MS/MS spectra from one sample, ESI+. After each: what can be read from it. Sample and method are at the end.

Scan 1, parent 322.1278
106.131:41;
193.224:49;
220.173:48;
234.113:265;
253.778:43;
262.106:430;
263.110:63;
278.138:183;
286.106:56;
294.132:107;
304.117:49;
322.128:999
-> Neutral losses: H2O to 304.117, CO to 294.132, 2 H2O to 286.106, CO2 to 278.138. RT = 30 s

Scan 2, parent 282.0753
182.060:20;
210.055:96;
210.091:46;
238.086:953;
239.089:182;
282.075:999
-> Neutral losses: CO2 to 238.086. C16H12NO4+; most likely C16H11NO4 as [M+H]+. No structure assigned. RT = 30 s

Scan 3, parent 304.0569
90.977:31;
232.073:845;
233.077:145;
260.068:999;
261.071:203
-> Neutral losses: CO2 to 260.068. Tentative composition C16H11NNaO4+. RT = 31 s.
Structure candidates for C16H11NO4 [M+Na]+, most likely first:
- O=C(O)C(=O)N1c2ccccc2CC(=O)c2ccccc21 (in silico) (0.06)
- O=C(O)C(=O)N1c2ccccc2C2OC2c2ccccc21 (in silico) (0.04)
- none of these (0.90)

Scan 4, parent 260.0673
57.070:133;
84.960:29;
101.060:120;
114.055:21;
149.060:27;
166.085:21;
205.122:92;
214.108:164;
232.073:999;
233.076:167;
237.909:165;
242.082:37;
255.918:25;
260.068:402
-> Neutral losses: CO to 232.073. Tentative composition C12H15KNO3+. This ion alone may not settle the call. RT = 31 s

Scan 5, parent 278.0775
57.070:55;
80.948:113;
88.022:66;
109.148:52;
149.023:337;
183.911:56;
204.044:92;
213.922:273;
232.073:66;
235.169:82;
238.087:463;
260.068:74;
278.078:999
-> Neutral losses: H2O to 260.068, CH2O2 to 232.073. C15H13NNaO3+; most likely C15H13NO3 as [M+Na]+. No structure assigned. A better scan would help confirm this. RT = 32 s

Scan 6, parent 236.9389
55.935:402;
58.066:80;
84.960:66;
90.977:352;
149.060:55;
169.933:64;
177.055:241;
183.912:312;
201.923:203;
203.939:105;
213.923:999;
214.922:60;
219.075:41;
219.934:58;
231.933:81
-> Reads as inorganic or metal-containing ion. RT = 34 s

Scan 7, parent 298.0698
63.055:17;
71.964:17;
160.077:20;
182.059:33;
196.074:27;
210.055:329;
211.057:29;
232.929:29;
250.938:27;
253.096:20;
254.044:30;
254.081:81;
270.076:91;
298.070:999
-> Neutral losses: CO to 270.076, CO2 to 254.081. RT = 35 s

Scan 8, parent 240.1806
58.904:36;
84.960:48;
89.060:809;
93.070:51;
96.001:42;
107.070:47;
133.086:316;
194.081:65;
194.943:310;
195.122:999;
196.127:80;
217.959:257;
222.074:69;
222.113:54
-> Neutral losses: C2H7N to 195.122. C10H26NO5+; most likely C10H22O5 as [M+NH4]+. No structure assigned. Likely class: Organooxygen compounds. RT = 36 s.
Structure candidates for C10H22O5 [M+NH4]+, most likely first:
- 3,6,9,12-Tetraoxatetradecan-1-ol, CCOCCOCCOCCOCCO (0.48)
- none of these (0.52)

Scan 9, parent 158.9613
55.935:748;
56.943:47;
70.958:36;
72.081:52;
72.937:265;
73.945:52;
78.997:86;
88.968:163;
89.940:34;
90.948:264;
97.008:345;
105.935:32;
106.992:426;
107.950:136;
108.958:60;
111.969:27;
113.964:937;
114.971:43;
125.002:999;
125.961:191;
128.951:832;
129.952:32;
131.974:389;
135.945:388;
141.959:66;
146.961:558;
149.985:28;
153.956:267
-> Reads as inorganic or metal-containing ion. RT = 37 s

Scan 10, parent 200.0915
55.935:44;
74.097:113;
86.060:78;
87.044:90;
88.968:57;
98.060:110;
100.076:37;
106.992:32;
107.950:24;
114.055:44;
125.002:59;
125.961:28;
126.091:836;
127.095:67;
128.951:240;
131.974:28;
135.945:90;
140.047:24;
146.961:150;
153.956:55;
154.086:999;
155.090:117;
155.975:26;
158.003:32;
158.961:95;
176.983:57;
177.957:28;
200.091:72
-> Neutral losses: CH2O2 to 154.086, C2H2O3 to 126.091. C9H14NO4+; most likely C9H13NO4 as [M+H]+. No structure assigned. RT = 39 s.
Structure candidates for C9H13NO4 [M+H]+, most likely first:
- 4-(2,6-dioxopiperidin-1-yl)butanoic acid, O=C(O)CCCN1C(=O)CCCC1=O (0.13)
- none of these (0.87)

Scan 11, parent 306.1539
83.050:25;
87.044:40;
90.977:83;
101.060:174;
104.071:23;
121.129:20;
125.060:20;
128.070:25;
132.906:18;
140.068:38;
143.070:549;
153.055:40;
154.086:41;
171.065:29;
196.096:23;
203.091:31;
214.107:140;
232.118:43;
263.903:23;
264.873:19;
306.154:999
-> Formula candidates: C13H24NO7+ (score 0.67, explains 77%). Under C13H24NO7+: main product ions: 232.118 C10H18NO5+, 214.107 C10H16NO4+, 154.086 C8H12NO2+, 153.055 C8H9O3+, 143.070 C7H11O3+, 101.060 C5H9O2+. RT = 39 s

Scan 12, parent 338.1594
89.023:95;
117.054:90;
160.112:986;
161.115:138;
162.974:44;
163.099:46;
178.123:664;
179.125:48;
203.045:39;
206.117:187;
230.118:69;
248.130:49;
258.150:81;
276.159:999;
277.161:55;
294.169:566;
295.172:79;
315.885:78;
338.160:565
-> Neutral losses: CO2 to 294.169, C5H8O4 to 206.117. Main product ions: 294.169 C16H24NO4+, 276.159 C16H22NO3+, 206.117 C12H16NO2+, 178.123 C11H16NO+, 160.112 C11H14N+, 89.023 C3H5O3+. C17H24NO6+; most likely C17H23NO6 as [M+H]+. No structure assigned. RT = 39 s

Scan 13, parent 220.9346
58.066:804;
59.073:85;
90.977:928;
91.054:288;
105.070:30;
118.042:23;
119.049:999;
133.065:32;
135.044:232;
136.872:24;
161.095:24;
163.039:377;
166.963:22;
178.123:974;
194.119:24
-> No annotation. RT = 42 s

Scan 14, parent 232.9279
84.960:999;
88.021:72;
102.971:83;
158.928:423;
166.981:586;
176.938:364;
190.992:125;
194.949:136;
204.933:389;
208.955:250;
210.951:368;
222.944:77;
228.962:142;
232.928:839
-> Reads as inorganic or metal-containing ion. RT = 45 s

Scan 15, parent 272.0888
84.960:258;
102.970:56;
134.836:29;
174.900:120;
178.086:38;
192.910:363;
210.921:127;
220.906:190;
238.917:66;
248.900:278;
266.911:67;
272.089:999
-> Reads as inorganic or metal-containing ion. RT = 45 s

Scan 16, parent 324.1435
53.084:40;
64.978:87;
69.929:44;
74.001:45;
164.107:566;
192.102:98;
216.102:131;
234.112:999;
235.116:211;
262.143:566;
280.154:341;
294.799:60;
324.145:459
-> Neutral losses: CO2 to 280.154. Fragments: 234.112 C13H16NO3+, 164.107 C10H14NO+. Tentative composition C16H22NO6+. RT = 46 s

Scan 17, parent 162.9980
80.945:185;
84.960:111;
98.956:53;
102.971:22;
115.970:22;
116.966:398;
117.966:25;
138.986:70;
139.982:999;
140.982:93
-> Reads as inorganic or metal-containing ion. RT = 48 s

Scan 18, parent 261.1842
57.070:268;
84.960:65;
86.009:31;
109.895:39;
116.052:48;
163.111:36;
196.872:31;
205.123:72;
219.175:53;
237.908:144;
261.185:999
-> Neutral losses: C2H2O to 219.175, C4H8 to 205.123. Tentative composition C17H25O2+. A better scan would help confirm this. RT = 49 s

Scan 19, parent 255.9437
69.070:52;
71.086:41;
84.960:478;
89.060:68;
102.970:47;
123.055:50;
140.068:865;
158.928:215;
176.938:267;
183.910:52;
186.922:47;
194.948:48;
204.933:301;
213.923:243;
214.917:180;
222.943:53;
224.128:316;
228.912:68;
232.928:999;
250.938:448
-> Reads as inorganic or metal-containing ion. RT = 49 s

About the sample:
Sample origin: Mus musculus
Mass spectrometer: Q Exactive
Preparation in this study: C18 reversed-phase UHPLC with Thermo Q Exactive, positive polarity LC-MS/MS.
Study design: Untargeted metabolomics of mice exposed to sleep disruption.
Sample metadata: material: standard mix; method: C18 reversed-phase UHPLC, positive mode, Q Exactive; run type: standard; strain: C57BL/6N
Data set: ONR MouseStudy
Accession: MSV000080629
